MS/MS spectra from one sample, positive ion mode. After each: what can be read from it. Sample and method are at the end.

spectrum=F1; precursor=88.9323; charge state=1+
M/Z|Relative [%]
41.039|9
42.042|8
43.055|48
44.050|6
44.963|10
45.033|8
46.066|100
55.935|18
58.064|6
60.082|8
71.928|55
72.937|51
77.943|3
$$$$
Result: Probably not a sample metabolite as such: iron adduct ion, FeHO2+. Confidence 0.97.

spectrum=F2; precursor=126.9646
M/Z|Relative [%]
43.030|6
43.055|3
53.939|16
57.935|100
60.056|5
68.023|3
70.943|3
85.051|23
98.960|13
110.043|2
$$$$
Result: Likely inorganic or metal-containing ion. Confidence 0.80.

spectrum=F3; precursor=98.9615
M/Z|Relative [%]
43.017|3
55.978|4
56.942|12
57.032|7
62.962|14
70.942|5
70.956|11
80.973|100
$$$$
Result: Likely inorganic or metal-containing ion. Confidence 0.80.

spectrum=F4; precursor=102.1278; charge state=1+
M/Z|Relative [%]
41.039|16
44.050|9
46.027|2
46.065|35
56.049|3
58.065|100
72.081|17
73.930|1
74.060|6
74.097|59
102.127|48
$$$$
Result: Likely Triethylamine, CCN(CC)CC (C6H15N, [M+H]+). Likely class: Organonitrogen compounds. Confidence 0.80.
Peaks: 41.039 = C3H5+ loss of C3H11N; 44.050 = C2H6N+ loss of C4H10; 46.065 = C2H8N+ loss of C4H8; 58.065 = C3H8N+ loss of C3H8; 72.081 = C4H10N+ loss of C2H6; 74.097 = C4H12N+ loss of C2H4; 102.127 = C6H16N+ (precursor)
Chance of each structure for C6H15N [M+H]+: 0.80 Triethylamine, CCN(CC)CC; 0.20 none of these

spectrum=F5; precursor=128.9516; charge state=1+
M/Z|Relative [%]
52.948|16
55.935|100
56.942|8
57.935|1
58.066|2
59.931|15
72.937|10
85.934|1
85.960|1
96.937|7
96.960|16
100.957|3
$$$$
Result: Likely inorganic or metal-containing ion. Confidence 0.80.

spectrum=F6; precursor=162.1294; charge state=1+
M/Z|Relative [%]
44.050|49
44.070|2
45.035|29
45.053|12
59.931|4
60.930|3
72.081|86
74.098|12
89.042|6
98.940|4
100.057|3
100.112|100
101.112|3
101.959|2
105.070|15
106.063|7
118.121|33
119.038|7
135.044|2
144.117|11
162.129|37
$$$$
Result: Small ions: 105.070 C8H9+, 100.112 C6H14N+, 44.050 C2H6N+.

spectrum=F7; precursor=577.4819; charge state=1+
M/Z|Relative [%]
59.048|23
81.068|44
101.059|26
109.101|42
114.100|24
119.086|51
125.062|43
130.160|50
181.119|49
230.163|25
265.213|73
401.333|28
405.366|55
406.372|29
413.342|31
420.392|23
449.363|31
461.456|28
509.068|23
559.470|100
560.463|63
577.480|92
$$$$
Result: Tentative composition C36H65O5+. Much of the strong signal is not assigned to this ion.

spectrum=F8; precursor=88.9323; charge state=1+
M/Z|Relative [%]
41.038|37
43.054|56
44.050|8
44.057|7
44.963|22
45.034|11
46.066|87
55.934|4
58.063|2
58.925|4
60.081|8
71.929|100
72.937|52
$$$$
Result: Probably not a sample metabolite as such: iron adduct ion, FeHO2+. Confidence 0.97.

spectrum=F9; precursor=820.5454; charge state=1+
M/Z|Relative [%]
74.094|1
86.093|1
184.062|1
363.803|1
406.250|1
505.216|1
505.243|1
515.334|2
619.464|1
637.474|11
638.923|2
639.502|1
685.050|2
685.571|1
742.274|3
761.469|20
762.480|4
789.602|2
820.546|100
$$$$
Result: Ion C44H80NNaO9P+, likely [M+Na]+ of C44H80NO9P; structure open. Likely class: Glycerophospholipids. Confidence 0.88.
Peaks: 685.571 = C42H78NaO5+ loss of C2H2NO4P; 761.469 = C41H71NaO9P+ loss of C3H9N; 762.480 = C41H72NaO9P+•; 820.546 = C44H80NNaO9P+ (precursor)

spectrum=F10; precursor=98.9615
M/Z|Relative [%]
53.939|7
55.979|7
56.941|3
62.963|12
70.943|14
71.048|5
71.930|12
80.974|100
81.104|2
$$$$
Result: Likely inorganic or metal-containing ion. Confidence 0.80.

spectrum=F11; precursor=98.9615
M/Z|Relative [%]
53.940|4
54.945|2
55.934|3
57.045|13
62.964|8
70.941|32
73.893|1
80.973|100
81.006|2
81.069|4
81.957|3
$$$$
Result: Likely inorganic or metal-containing ion. Confidence 0.80.

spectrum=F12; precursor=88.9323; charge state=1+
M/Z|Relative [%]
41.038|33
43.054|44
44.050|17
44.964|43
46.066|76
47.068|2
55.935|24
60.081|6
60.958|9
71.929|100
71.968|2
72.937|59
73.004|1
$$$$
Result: Probably not a sample metabolite as such: iron adduct ion, FeHO2+. Confidence 0.97.

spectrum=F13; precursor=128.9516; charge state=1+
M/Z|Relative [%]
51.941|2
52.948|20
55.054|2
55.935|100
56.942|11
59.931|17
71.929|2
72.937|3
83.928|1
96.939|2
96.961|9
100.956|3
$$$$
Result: Likely inorganic or metal-containing ion. Confidence 0.80.

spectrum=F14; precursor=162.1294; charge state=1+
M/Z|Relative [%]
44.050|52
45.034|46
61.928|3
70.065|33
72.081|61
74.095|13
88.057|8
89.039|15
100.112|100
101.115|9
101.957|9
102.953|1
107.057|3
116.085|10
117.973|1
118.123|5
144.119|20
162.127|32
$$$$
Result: Mass differences fit H2O to 144.119. Small ions: 100.112 C6H14N+, 89.039 C7H5+, 72.081 C4H10N+, 70.065 C4H8N+, 44.050 C2H6N+.

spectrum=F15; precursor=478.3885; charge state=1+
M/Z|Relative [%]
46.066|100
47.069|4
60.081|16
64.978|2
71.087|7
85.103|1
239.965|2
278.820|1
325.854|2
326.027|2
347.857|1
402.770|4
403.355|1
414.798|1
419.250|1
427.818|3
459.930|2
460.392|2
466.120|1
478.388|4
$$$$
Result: Candidate ion formulas, none certain: C29H52NO4+ (39% of fragment height). Assuming C29H52NO4+: assigned ions: 60.081 C3H10N+, 46.066 C2H8N+.

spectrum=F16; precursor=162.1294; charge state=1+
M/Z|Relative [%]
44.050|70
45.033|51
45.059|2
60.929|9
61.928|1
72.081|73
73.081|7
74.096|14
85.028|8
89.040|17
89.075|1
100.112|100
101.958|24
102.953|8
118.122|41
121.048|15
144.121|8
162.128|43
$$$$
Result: Small ions: 100.112 C6H14N+, 74.096 C4H12N+, 72.081 C4H10N+, 44.050 C2H6N+.

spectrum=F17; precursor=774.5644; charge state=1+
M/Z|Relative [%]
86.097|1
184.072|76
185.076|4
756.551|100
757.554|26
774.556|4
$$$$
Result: Ion C42H81NO9P+, likely [M+H]+ of C42H80NO9P; structure open. Likely class: Glycerophospholipids. Confidence 0.79.
Peaks: 184.072 = C5H15NO4P+; 756.551 = C42H79NO8P+ loss of H2O; 774.556 = C42H81NO9P+ (precursor)

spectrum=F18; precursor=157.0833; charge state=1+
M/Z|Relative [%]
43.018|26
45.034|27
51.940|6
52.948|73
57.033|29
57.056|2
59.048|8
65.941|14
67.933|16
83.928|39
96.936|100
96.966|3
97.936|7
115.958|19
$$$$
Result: Likely inorganic or metal-containing ion. Confidence 0.80.

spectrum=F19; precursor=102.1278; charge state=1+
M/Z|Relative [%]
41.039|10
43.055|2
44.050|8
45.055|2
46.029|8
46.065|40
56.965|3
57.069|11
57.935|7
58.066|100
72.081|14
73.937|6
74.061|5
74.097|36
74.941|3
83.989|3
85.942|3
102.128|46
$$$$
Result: Likely Triethylamine, CCN(CC)CC (C6H15N, [M+H]+). Confidence 0.80.
Peaks: 41.039 = C3H5+ loss of C3H11N; 44.050 = C2H6N+ loss of C4H10; 46.065 = C2H8N+ loss of C4H8; 57.069 = C4H9+ loss of C2H7N; 58.066 = C3H8N+ loss of C3H8; 72.081 = C4H10N+ loss of C2H6; 74.097 = C4H12N+ loss of C2H4; 102.128 = C6H16N+ (precursor)
Chance of each structure for C6H15N [M+H]+: 0.80 Triethylamine, CCN(CC)CC; 0.20 none of these

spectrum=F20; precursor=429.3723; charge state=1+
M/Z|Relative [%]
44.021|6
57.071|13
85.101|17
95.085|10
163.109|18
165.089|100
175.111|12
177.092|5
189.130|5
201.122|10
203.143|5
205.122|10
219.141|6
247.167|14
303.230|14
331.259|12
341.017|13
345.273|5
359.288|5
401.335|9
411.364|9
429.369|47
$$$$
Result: Small ions: 95.085 C7H11+, 85.101 C6H13+, 57.071 C4H9+.

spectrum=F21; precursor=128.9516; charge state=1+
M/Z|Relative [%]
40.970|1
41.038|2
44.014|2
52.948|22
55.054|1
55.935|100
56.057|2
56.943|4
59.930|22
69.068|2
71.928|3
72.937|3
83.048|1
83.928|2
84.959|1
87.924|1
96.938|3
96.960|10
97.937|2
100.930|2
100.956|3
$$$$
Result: Likely inorganic or metal-containing ion. Confidence 0.80.

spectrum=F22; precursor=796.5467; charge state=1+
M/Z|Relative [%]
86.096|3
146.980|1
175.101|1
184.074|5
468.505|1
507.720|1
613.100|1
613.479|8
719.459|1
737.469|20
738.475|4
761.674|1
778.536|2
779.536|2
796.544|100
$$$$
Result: Probably PC 34:2;O, C42H80NO9P, as [M+Na]+. Another ion of the same compound would help confirm this. Confidence 0.74.
Peaks: 86.096 = C5H12N+; 184.074 = C12H10NO+; 737.469 = C39H71NaO9P+ loss of C3H9N; 778.536 = C42H78NNaO8P+ loss of H2O; 796.544 = C42H80NNaO9P+ (precursor)

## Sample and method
Organism: Homo sapiens
Acquired on: 6545 Q-TOF LC/MS
Study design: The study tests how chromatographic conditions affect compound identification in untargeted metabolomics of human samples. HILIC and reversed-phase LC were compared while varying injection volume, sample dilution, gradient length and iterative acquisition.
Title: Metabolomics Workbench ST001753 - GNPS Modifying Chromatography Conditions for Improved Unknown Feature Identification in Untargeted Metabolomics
Tags: GNPS
